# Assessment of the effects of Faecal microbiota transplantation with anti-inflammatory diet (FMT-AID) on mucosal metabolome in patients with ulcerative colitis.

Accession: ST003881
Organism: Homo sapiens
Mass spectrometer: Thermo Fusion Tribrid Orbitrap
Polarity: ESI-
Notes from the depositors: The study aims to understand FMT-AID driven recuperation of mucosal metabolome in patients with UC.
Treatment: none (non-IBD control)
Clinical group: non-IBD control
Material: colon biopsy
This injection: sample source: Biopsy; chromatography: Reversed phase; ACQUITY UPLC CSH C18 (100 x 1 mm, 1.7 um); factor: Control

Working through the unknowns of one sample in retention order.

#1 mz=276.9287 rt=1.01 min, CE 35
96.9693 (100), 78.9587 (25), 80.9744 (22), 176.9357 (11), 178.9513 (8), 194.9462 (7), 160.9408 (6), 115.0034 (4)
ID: Reads as inorganic or metal-containing ion. (p = 0.80)

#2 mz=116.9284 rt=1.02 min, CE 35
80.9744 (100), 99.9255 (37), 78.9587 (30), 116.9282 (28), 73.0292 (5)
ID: Reads as inorganic or metal-containing ion. (p = 0.80)

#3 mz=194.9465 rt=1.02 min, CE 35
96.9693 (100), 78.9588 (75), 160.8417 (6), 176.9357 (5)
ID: Reads as inorganic or metal-containing ion. (p = 0.80)

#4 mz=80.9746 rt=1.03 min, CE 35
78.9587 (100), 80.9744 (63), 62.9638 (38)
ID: Ion formula H2O3P-; adduct and structure open. Possibly formed in the source.

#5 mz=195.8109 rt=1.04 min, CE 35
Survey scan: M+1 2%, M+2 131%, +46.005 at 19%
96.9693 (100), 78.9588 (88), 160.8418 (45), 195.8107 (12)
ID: Reads as inorganic or metal-containing ion. (p = 0.80)

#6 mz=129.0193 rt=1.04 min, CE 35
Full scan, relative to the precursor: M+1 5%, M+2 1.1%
67.0186 (100, C4H3O- loss of CH2O3), 82.9787 (29), 85.0292 (27, C4H5O2- loss of CO2), 57.0343 (22, C3H5O- loss of C2O3), 87.9892 (20), 85.9885 (19), 52.0136 (18), 67.9820 (18)
ID: Ion formula C5H5O4-; adduct and structure open. This scan alone may not settle the call. (p = 0.97)

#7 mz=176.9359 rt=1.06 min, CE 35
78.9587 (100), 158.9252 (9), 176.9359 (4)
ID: Reads as inorganic or metal-containing ion. This scan alone may not settle the call. (p = 0.78)

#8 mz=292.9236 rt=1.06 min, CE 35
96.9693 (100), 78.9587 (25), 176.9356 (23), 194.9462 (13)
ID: Reads as inorganic or metal-containing ion. (p = 0.80)

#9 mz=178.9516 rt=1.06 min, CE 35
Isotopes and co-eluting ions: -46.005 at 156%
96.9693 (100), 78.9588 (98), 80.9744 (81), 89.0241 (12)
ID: Reads as inorganic or metal-containing ion. (p = 0.80)

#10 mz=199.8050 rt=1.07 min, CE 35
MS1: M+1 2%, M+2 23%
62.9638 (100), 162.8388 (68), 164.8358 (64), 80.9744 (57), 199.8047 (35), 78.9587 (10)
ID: Reads as inorganic or metal-containing ion. (p = 0.80)

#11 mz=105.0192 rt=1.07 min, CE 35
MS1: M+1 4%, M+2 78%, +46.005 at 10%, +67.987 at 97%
105.0189 (100, C3H5O4- precursor), 75.0085 (71, C2H3O3- loss of CH2O), 59.0135 (29, C2H3O2- loss of CH2O2), 80.9406 (20)
ID: Tentative composition C3H5O4-. (p = 0.81)

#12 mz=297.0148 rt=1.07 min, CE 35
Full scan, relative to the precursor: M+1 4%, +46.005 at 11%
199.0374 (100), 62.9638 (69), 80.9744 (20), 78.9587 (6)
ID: Reads as inorganic or metal-containing ion. (p = 0.80)

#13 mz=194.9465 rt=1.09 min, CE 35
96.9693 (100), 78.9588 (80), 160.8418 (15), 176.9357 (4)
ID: Reads as inorganic or metal-containing ion. (p = 0.80)

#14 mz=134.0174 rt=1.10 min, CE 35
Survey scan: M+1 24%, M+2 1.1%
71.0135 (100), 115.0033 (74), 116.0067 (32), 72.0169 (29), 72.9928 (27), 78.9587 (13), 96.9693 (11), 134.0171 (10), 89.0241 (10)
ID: Ion C4H5O5-, likely [M-H]- of C4H6O5; structure open. What was isolated is the M+1 isotope of that ion. (p = 0.81)

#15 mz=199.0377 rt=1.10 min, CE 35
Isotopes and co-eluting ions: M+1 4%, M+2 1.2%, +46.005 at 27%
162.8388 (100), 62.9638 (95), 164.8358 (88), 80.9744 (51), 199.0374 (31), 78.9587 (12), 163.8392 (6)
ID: Ion C5H12O6P-, likely [M-H]- of C5H13O6P; structure open.

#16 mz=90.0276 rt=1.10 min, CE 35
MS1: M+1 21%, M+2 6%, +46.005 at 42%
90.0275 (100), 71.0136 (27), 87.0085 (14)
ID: [M-H]- of C3H6O3; best candidate, uncertain: Lactic acid, CC(O)C(=O)O. What was isolated is the M+1 isotope of that ion. (p = 0.64)

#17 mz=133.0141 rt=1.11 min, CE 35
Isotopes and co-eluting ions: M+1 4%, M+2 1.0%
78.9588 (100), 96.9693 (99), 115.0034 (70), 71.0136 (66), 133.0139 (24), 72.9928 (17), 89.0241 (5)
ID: Ion formula C4H5O5-; adduct and structure open. Some main peaks are unassigned, so the spectrum may be mixed.

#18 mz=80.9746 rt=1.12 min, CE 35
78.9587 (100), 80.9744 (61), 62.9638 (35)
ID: Ion formula H2O3P-; adduct and structure open. Possibly formed in the source.

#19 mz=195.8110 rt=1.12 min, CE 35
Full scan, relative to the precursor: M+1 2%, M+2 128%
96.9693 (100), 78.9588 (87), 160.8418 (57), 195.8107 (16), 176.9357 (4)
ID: Reads as inorganic or metal-containing ion. (p = 0.80)

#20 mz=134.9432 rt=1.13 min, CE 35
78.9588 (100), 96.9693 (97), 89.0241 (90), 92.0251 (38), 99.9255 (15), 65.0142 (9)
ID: Reads as inorganic or metal-containing ion. This scan alone may not settle the call. (p = 0.78) The spectrum may be mixed.

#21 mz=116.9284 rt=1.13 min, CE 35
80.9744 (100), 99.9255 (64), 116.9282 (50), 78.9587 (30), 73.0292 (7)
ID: Reads as inorganic or metal-containing ion. (p = 0.80)

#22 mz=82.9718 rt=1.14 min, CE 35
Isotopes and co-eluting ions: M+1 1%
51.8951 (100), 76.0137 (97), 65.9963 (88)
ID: Reads as inorganic or metal-containing ion. This scan alone may not settle the call. (p = 0.78)

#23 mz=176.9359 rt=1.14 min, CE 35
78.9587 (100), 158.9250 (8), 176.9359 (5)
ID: Reads as inorganic or metal-containing ion. This scan alone may not settle the call. (p = 0.78)

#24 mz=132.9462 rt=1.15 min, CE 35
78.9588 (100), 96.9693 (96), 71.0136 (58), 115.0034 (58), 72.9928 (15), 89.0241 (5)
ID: Reads as inorganic or metal-containing ion. (p = 0.80) The spectrum may be mixed.

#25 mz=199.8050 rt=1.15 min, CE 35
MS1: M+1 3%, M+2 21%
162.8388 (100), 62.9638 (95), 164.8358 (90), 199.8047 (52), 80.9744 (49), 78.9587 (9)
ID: Reads as inorganic or metal-containing ion. (p = 0.80)

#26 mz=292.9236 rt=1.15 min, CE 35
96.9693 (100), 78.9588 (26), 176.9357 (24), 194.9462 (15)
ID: Reads as inorganic or metal-containing ion. (p = 0.80)

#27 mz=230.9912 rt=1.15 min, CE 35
133.0139 (100, C4H5O5- loss of H3PO4), 115.0033 (57, C4H3O4-), 115.0205 (45), 71.0135 (40, C3H3O2-), 72.9928 (5, C2HO3-)
ID: Ion C4H8O9P-, likely [M-H]- of C4H9O9P; structure open. (p = 0.84) The spectrum may be mixed.

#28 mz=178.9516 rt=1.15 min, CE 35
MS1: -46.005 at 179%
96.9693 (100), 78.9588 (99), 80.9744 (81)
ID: Reads as inorganic or metal-containing ion. (p = 0.80)

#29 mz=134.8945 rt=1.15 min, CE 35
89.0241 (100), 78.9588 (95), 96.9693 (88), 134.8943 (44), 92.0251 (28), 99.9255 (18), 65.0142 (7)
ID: Reads as inorganic or metal-containing ion. This scan alone may not settle the call. (p = 0.78) The spectrum may be mixed.
